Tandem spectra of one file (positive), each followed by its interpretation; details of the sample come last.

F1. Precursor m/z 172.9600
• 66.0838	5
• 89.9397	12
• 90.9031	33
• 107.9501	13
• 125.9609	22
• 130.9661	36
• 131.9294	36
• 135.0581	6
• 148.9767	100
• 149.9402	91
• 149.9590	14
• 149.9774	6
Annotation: Likely inorganic or metal-containing ion. Confidence 0.80. Observed at 7.4 min.

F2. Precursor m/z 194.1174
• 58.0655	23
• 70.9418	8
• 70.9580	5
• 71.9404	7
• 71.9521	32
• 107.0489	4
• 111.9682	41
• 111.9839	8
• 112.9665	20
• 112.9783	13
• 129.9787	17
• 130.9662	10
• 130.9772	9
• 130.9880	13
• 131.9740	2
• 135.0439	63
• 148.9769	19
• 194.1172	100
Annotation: Ion C11H16NO2+, likely [M]+ of C11H16NO2; structure open. Observed at 7.3 min.

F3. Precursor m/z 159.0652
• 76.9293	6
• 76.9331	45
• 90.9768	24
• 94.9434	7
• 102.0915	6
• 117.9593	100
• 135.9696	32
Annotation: Likely inorganic or metal-containing ion. Confidence 0.80. Observed at 7.3 min.

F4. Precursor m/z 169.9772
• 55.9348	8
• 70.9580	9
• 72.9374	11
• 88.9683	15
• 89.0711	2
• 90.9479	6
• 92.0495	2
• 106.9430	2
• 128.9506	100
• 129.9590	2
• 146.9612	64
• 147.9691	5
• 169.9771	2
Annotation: Likely inorganic or metal-containing ion. Confidence 0.80. Observed at 7.3 min.

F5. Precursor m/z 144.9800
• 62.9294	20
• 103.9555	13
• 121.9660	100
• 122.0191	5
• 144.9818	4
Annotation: Likely inorganic or metal-containing ion. A better scan would help confirm this. Confidence 0.78. Observed at 7.4 min.

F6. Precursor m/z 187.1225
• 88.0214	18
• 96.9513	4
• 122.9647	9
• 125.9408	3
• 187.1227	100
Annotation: Best ion formula, uncertain: C12H15N2+. A better scan would help confirm this. Observed at 7.2 min.

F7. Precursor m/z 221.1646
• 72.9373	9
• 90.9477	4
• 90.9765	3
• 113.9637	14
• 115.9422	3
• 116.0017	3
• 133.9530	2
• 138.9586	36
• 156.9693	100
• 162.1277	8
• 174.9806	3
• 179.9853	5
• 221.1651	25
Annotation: Likely inorganic or metal-containing ion. Confidence 0.80. Observed at 7.2 min.

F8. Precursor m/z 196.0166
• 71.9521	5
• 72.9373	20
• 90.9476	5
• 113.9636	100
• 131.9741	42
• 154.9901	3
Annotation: Likely inorganic or metal-containing ion. Confidence 0.80. Observed at 7.2 min.

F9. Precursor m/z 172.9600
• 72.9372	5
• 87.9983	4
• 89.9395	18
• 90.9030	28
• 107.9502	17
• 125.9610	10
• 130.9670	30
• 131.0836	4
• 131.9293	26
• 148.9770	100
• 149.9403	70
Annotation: Likely inorganic or metal-containing ion. Confidence 0.80. Observed at 7.2 min.

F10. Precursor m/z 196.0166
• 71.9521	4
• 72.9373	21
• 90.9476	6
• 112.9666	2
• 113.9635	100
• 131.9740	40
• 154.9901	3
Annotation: Likely inorganic or metal-containing ion. Confidence 0.80. Observed at 7.4 min.

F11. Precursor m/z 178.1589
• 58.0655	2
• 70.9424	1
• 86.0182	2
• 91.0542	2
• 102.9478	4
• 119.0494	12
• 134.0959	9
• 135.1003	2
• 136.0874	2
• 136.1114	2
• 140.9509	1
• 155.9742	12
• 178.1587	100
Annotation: Best ion formula, uncertain: C12H20N+. Observed at 7.4 min.

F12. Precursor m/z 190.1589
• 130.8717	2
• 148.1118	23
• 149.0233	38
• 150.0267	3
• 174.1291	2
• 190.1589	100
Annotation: The ion is C13H20N+. Observed at 7.3 min.

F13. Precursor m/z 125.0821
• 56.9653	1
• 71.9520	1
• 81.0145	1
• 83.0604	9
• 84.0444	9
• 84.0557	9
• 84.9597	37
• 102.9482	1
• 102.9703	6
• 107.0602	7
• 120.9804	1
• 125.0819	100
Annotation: Ion C5H9N4+, likely [M+H]+ of C5H8N4; structure open. Observed at 7.3 min.

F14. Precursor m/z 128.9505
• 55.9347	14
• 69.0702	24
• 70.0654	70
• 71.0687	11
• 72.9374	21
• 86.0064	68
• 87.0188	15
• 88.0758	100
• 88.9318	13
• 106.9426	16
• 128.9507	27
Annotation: Reads as iron adduct ion (FeC2H3NO2+). A better scan would help confirm this. Confidence 0.95. Observed at 7.4 min.

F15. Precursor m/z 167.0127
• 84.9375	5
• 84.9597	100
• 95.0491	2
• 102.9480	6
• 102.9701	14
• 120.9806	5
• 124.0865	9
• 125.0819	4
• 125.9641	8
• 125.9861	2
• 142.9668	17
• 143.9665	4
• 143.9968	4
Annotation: Likely inorganic or metal-containing ion. Confidence 0.80. Observed at 7.2 min.

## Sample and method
Organism: Rattus
Acquired on: Q Exactive
Preparation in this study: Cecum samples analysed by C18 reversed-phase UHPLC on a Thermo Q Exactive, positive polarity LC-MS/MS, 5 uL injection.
Sample metadata: material: standard mix; run type: standard; method: C18 reversed-phase UHPLC, Q Exactive, positive mode
Data set: SEED - Rat Cecum
Accession: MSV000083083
